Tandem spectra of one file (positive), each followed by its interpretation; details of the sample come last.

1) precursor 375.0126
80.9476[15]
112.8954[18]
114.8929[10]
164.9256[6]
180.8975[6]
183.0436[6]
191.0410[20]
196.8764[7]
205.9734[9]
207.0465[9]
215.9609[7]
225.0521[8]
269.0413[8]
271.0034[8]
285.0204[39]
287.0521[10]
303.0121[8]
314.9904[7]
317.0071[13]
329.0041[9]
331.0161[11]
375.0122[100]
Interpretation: Neutral losses: CH2O2 to 329.0041, C2H4O2 to 314.9904. Retention time: 13 s.

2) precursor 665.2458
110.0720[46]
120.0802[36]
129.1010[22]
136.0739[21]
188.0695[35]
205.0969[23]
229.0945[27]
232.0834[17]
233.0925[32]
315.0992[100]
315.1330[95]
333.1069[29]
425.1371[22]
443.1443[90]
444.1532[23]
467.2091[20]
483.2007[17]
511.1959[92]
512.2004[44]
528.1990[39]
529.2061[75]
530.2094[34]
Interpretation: No confident match or formula. Retention time: 324 s.

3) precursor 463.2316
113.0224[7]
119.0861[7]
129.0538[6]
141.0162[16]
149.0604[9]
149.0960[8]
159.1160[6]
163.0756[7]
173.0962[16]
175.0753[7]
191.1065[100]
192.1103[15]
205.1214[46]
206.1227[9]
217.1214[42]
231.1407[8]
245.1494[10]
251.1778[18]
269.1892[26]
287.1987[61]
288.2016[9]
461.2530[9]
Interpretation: Best ion formula, uncertain: C25H35O8+. Retention time: 383 s.
Peak assignments: 113.0224 C5H5O3+ | 119.0861 C9H11+ | 129.0538 C6H9O3+ | 141.0162 C6H5O4+ | 149.0604 C9H9O2+ | 149.0960 C10H13O+ | 159.1160 C12H15+ | 163.0756 C10H11O2+ | 173.0962 C12H13O+ | 175.0753 C11H11O2+ | 191.1065 C12H15O2+ | 205.1214 C13H17O2+ | 217.1214 C14H17O2+ | 251.1778 C19H23+ | 269.1892 C19H25O+ | 287.1987 C19H27O2+

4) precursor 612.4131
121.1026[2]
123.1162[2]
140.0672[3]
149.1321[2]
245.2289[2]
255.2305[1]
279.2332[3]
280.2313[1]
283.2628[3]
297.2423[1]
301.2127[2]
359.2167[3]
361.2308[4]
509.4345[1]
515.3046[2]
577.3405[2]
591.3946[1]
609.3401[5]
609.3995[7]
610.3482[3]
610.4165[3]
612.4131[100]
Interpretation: Low-mass fragments fit 149.1321 C11H17+. Retention time: 534 s.

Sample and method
Sample origin: Homo sapiens
Acquired on: maXis
Preparation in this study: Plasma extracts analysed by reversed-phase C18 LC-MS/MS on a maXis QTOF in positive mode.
Material: blood plasma
Method: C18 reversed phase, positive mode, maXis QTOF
Project: ONR - Human-Plasma - QTOF
